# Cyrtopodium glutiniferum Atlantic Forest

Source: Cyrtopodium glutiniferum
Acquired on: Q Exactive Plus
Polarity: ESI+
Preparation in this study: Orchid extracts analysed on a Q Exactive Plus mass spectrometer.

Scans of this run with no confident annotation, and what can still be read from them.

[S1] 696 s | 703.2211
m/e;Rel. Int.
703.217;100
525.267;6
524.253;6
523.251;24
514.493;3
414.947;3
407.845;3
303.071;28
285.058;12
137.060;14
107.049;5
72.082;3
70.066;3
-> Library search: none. No confident formula. Small ions: 107.049 C7H7O+, 72.082 C4H10N+, 70.066 C4H8N+.

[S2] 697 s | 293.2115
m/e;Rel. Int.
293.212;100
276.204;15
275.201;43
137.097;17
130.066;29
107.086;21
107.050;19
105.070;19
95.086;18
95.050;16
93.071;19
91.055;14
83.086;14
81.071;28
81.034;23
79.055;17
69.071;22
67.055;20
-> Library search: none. No confident formula. Mass differences fit H2O to 275.201. Small ions: 81.071 C6H9+, 81.034 C5H5O+, 69.071 C5H9+.

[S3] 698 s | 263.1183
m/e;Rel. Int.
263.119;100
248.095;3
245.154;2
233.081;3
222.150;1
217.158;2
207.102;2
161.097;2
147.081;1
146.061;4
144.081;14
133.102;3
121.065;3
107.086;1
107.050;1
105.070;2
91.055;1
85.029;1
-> Ion C17H15N2O+, likely [M+H]+ of C17H14N2O; structure open.
Ranked candidates for C17H14N2O [M+H]+: 2-(4,9-dihydro-3H-pyrido[3,4-b]indol-1-yl)phenol, Oc1ccccc1C1=NCCc2c1[nH]c1ccccc21 (18%); Oc1ccc(C2=NCCc3c2[nH]c2ccccc32)cc1 (in silico) (9%); not listed (73%)

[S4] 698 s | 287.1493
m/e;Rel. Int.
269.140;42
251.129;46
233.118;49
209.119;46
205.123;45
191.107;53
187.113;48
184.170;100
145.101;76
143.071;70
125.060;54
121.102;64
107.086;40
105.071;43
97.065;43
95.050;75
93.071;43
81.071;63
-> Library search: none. No confident formula. Mass differences fit H2O to 269.140, 2 H2O to 251.129, 3 H2O to 233.118, C6H12O6 to 107.086. Small ions: 143.071 C7H11O3+, 121.102 C9H13+, 95.050 C6H7O+.

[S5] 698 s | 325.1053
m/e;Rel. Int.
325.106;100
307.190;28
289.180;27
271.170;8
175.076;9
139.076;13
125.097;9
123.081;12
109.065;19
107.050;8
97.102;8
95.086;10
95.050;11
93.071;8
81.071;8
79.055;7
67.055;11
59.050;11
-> Peaks explained: 139.076 C8H11O2+, 123.081 C8H11O+, 109.065 C7H9O+, 59.050 C3H7O+. Ion C17H18NaO5+, likely [M+Na]+ of C17H18O5; structure open.

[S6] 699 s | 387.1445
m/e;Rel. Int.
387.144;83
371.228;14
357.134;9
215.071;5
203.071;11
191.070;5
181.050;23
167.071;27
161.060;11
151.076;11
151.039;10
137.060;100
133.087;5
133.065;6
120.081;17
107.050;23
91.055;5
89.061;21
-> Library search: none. No confident formula. Small ions: 120.081 C8H10N+, 107.050 C7H7O+, 89.061 C4H9O2+. Often a marker: 120.081 (phenylalanine immonium), 89.061 (polyethylene glycol unit); isomers are possible.

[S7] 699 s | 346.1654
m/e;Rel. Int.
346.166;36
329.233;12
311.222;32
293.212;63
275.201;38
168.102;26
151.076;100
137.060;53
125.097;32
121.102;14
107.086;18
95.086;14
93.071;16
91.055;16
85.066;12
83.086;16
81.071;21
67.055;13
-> Best ion formula, uncertain: C19H24NO5+.
Ranked candidates for C19H23NO5 [M+H]+: COc1ccc(CCC(=O)NCCc2ccc(O)c(O)c2)cc1OC (14%); COc1cc(CCNC(=O)Cc2ccc(OC)c(OC)c2)ccc1O (6%); not listed (80%)

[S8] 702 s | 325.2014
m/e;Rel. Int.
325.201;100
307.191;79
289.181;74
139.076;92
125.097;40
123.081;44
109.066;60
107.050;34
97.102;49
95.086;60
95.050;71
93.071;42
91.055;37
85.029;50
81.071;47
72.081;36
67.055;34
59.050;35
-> Main product ions: 289.181 C18H25O3+, 139.076 C8H11O2+. Ion C18H29O5+, likely [M+H]+ of C18H28O5; structure open.

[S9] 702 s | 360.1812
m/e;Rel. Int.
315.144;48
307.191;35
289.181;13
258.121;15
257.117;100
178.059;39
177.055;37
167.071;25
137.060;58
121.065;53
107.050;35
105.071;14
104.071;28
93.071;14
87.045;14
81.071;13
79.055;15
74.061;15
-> The ion is C20H26NO5+.

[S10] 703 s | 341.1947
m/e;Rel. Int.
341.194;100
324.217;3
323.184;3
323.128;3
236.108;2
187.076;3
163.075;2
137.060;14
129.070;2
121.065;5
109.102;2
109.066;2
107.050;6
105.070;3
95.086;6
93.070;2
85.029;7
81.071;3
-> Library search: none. No confident formula. Small ions: 107.050 C7H7O+, 95.086 C7H11+, 85.029 C4H5O2+.

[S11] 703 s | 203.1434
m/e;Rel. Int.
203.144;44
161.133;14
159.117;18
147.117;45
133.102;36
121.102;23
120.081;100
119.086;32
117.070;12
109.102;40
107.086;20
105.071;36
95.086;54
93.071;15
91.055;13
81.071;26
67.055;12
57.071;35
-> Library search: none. No confident formula. Mass differences fit C2H2O to 161.133. Small ions: 147.117 C11H15+, 109.102 C8H13+, 95.086 C7H11+.

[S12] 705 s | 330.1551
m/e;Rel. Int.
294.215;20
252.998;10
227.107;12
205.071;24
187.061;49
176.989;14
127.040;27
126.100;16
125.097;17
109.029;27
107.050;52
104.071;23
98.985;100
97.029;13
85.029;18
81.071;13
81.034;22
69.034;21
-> The ion is C15H24NO7+. This scan alone may not settle the call.

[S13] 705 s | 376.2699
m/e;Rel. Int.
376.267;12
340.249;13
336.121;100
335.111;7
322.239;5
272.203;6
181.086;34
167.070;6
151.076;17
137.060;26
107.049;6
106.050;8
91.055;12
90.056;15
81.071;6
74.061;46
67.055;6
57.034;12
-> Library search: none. No confident formula. Mass differences fit 2 H2O to 340.249. Small ions: 91.055 C7H7+, 90.056 C3H8NO2+, 74.061 C3H8NO+.

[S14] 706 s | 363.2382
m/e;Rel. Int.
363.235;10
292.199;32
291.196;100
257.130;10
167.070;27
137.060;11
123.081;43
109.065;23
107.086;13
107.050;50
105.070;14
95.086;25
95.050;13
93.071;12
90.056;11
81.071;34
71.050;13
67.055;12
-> Ion C18H35O7+, likely [M+H]+ of C18H34O7; structure open.

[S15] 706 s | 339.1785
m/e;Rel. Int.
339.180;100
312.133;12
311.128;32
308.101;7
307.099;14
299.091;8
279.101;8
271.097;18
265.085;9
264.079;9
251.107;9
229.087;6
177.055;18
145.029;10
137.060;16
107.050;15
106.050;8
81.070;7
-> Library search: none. No confident formula. Small ions: 137.060 C8H9O2+, 107.050 C7H7O+, 106.050 C3H8NO3+.

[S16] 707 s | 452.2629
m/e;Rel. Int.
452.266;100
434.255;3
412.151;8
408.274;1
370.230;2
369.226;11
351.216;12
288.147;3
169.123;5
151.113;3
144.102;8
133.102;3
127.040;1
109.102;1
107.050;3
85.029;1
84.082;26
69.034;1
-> Best ion formula, uncertain: C22H39NNaO7+. This ion alone may not settle the call.

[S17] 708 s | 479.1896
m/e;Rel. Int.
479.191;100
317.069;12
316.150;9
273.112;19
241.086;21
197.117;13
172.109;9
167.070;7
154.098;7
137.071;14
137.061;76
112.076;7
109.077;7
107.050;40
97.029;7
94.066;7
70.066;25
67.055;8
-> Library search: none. No confident formula. Small ions: 137.061 C8H9O2+, 107.050 C7H7O+, 70.066 C4H8N+. Often a marker: 70.066 (proline immonium); isomers are possible.

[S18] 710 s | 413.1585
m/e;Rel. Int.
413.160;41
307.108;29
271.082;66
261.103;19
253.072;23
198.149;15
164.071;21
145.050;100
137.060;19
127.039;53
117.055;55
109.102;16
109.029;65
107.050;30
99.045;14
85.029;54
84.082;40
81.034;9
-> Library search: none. No confident formula. Small ions: 117.055 C5H9O3+, 109.029 C6H5O2+, 85.029 C4H5O2+.

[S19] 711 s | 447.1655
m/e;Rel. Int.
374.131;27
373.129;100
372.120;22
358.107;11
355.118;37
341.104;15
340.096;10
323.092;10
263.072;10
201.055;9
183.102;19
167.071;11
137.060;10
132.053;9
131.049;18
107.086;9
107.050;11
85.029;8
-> Ion C23H27O9+, likely [M+H]+ of C23H26O9; structure open.

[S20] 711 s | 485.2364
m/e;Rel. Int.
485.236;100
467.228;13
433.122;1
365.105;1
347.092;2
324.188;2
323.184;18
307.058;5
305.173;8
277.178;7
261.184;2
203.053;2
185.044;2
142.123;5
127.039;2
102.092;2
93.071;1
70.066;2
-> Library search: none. Candidate ion formulas, none certain: C26H31F2N4O3+ (70% of fragment height). Mass differences fit H2O to 467.228, C6H10O5 to 323.184, C6H12O6 to 305.173. Small ions: 127.039 C6H7O3+, 102.092 C5H12NO+, 70.066 C4H8N+.

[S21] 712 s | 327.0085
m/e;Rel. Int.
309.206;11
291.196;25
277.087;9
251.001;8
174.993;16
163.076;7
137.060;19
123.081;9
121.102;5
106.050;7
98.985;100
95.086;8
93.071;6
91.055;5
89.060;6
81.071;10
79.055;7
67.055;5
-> Peaks explained: 123.081 C8H11O+, 95.086 C7H11+, 81.071 C6H9+, 79.055 C6H7+. Best ion formula, uncertain: C9H19Cl3O4P+.

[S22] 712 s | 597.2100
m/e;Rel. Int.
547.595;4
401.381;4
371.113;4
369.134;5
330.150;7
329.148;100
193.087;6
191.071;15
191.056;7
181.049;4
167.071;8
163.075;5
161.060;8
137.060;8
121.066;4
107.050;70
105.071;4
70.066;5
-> The ion is C30H38KO10+. This ion alone may not settle the call.

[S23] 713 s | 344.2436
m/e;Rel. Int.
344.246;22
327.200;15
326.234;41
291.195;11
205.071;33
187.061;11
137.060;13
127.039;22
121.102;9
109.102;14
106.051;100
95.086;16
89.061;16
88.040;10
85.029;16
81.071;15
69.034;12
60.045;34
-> Main product ions: 326.234 C18H32NO4+, 106.051 C3H8NO3+, 60.045 C2H6NO+. Ion C18H34NO5+, likely [M+H]+ of C18H33NO5; structure open.

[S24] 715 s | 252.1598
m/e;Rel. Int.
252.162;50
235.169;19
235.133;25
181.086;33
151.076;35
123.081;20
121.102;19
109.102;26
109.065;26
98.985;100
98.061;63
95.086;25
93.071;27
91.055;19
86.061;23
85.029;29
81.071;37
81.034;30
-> Fragment formulas: 98.061 C5H8NO+, 81.071 C6H9+. The ion is C14H22NO3+.

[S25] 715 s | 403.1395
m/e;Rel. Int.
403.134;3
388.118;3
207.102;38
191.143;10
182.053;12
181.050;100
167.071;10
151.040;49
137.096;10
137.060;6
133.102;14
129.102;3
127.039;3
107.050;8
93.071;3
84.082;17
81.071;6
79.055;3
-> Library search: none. No confident formula. Small ions: 151.040 C8H7O3+, 133.102 C10H13+, 84.082 C5H10N+. Often a marker: 84.082 (lysine or pipecolate immonium); isomers are possible.
